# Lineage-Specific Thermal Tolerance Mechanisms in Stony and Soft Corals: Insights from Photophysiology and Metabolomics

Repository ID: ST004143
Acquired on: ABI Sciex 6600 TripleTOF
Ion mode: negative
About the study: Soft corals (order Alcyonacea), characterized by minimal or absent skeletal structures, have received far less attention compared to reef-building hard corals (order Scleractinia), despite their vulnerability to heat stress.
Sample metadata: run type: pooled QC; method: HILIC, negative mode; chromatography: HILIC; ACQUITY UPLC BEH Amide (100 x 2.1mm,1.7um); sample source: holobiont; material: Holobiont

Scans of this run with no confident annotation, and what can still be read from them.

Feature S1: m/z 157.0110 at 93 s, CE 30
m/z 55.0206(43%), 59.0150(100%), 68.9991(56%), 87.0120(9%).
Ion formula probably C4H4F3O3-. Estimated probability 0.51. The spectrum may be mixed.
Structure candidates for C4H5F3O3 [M-H]-, most likely first: 4,4,4-trifluoro-3,3-dihydroxybutan-2-one, CC(=O)C(O)(O)C(F)(F)F: 10%; other: 90%
Peak formulas, by exact mass: 55.0206 C3H3O- loss of CHF3O2; 59.0150 C2H3O2- loss of C2HF3O

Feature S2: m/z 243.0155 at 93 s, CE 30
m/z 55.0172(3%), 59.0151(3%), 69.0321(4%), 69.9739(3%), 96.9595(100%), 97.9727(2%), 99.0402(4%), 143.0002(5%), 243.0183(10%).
Ion C6H11O8S-, likely [M-H]- of C6H12O8S; structure open. A better scan would help confirm this. Estimated probability 0.91.
Structure candidates for C6H12O8S [M-H]-, most likely first: CC1OC(OS(=O)(=O)O)C(O)C(O)C1O: 11%; CC1OC(O)C(O)C(OS(=O)(=O)O)C1O: 7%; [(2S)-3,4,5-trihydroxyoxan-2-yl]methyl hydrogen sulfate, O=S(=O)(O)OCC1OCC(O)C(O)C1O: 5%; CC(OS(=O)(=O)O)C(O)C(O)C(O)C=O: 4%; other: 73%
Peak formulas, by exact mass: 96.9595 HO4S- loss of C6H10O4; 243.0183 precursor

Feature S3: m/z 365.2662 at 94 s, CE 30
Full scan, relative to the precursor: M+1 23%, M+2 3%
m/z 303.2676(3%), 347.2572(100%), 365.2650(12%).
Ion C22H37O4-, likely [M-H]- of C22H38O4; structure open. Class: Fatty Acyls. A better scan would help confirm this. Estimated probability 0.92.
Peak formulas, by exact mass: 347.2572 C22H35O3- loss of H2O; 365.2650 precursor

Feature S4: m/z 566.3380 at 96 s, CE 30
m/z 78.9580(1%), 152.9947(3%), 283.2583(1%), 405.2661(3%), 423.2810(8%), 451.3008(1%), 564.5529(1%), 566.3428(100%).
Ion formula probably C27H51NO9P-. What was isolated is the M+2 isotope of that ion.

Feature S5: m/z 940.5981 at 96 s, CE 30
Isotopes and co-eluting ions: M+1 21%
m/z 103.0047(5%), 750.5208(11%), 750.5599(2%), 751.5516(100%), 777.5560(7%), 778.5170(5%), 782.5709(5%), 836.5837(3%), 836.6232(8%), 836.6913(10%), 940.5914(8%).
Ion formula probably C48H86F3NO11P-. Another ion of the same compound would help confirm this. Estimated probability 0.64.
Peak formulas, by exact mass: 103.0047 C3H3O4-; 940.5914 precursor

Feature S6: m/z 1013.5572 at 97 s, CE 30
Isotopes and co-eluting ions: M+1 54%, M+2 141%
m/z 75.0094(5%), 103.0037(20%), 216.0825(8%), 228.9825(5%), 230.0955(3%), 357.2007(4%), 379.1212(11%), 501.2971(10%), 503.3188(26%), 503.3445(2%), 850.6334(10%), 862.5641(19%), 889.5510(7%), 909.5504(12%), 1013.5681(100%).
Fragments with one fitting formula: 103.0037 C3H3O4-, 75.0094 C2H3O3-.

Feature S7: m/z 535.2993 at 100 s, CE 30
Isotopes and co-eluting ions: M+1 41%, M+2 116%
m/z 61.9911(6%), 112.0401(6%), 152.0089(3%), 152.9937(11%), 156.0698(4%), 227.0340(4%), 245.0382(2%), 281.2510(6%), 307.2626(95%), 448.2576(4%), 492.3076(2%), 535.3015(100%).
Tentatively the lipid LPG 20:2 (C26H49O9P, [M-H]-). Estimated probability 0.59.
Peak formulas, by exact mass: 281.2510 C18H33O2-; 307.2626 C20H35O2-; 535.3015 precursor

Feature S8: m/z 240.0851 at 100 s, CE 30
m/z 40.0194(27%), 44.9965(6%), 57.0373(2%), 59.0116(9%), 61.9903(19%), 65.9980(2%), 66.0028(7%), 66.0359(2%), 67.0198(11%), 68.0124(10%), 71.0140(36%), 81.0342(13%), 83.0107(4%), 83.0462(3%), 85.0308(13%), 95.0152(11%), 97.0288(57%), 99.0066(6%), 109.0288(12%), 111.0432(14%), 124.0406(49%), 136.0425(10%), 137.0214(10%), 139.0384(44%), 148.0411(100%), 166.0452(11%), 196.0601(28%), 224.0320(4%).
Candidate ion formulas, none certain: C11H14NO5-, score 0.31. Fragments with one fitting formula: 85.0308 C4H5O2-, 71.0140 C3H3O2-, 68.0124 C3H2NO-, 40.0194 C2H2N-. The spectrum may be mixed.

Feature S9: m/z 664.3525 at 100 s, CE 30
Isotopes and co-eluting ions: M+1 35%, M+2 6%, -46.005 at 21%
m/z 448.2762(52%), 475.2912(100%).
Candidate ion formulas, none certain: C38H50NO9-, score 0.10.

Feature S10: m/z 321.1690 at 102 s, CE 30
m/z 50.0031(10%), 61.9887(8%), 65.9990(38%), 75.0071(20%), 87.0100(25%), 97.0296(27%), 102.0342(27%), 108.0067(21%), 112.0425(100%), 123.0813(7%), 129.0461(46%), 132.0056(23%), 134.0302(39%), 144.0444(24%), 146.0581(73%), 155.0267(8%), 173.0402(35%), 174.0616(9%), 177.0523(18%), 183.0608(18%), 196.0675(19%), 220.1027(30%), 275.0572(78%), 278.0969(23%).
Ion formula probably C18H25O5-. Another ion of the same compound would help confirm this. Some main peaks are unassigned, so the spectrum may be mixed. The spectrum may be mixed.

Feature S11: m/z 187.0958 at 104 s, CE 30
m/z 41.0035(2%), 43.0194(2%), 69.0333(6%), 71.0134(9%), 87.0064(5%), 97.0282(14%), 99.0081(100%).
Ion C9H15O4-, likely [M-H]- of C9H16O4; structure open. Estimated probability 0.73. The spectrum may be mixed.
Peak formulas, by exact mass: 69.0333 C4H5O- loss of C5H10O3; 71.0134 C3H3O2- loss of C6H12O2; 97.0282 C5H5O2- loss of C4H10O2; 99.0081 C4H3O3- loss of C5H12O

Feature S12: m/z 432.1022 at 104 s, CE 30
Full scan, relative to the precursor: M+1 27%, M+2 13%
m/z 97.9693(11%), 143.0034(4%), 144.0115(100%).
Candidate ion formulas, none certain: C23H18N3O4S-, score 0.18.

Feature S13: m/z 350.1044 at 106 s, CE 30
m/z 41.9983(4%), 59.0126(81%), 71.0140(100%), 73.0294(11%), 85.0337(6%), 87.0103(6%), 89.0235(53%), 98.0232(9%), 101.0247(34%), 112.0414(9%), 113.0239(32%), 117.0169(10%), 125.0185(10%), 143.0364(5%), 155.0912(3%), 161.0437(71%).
Ion formula probably C13H20NO10-. Estimated probability 0.80.
Peak formulas, by exact mass: 41.9983 CNO-; 59.0126 C2H3O2-; 71.0140 C3H3O2-; 73.0294 C3H5O2-; 87.0103 C3H3O3-; 89.0235 C3H5O3-; 98.0232 C4H4NO2-; 101.0247 C4H5O3-; 112.0414 C5H6NO2-; 113.0239 C5H5O3-; 143.0364 C6H7O4-; 161.0437 C6H9O5- loss of C7H11NO5

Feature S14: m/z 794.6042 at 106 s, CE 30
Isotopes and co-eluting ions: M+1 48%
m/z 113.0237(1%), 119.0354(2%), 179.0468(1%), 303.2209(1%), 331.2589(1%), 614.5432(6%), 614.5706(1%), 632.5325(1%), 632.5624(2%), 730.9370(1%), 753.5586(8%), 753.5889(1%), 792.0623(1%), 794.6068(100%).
Ion formula probably C46H84NO9-. A better scan would help confirm this. Estimated probability 0.71.
Peak formulas, by exact mass: 113.0237 C5H5O3-; 119.0354 C4H7O4-; 632.5325 C39H70NO5- loss of C7H14O4; 632.5624 C40H74NO4- loss of C6H10O5; 753.5889 C44H81O9- loss of C2H3N; 794.6068 precursor

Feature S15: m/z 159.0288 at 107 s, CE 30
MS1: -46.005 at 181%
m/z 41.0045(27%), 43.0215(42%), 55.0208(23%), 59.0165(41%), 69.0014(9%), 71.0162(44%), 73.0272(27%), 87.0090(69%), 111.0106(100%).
Ion formula probably C6H7O5-. Some main peaks are unassigned, so the spectrum may be mixed.

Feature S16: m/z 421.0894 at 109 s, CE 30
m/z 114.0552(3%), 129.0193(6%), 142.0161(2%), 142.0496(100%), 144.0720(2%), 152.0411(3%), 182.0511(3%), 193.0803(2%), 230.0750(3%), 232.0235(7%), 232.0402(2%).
Candidate ion formulas, none certain: C19H21N2O5S2-, score 0.21.

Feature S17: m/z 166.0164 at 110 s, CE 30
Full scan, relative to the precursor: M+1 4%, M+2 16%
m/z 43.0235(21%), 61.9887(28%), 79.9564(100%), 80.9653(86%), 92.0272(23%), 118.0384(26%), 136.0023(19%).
The ion is C4H8NO4S-. A better scan would help confirm this. Estimated probability 0.95.
Peak formulas, by exact mass: 80.9653 HO3S- loss of C4H7NO

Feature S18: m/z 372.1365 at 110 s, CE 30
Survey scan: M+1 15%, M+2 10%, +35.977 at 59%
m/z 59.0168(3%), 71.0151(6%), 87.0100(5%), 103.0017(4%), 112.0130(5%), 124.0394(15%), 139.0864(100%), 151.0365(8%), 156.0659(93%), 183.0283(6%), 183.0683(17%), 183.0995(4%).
Fragments with one fitting formula: 87.0100 C3H3O3-, 71.0151 C3H3O2-.

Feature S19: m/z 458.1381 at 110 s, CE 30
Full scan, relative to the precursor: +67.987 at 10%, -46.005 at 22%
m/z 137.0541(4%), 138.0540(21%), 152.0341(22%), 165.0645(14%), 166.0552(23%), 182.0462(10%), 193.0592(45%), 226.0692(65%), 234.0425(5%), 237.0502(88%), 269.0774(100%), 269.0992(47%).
Candidate ion formulas, none certain: C22H24N3O6S-, score 0.30; C23H25NO7P-, score 0.09.
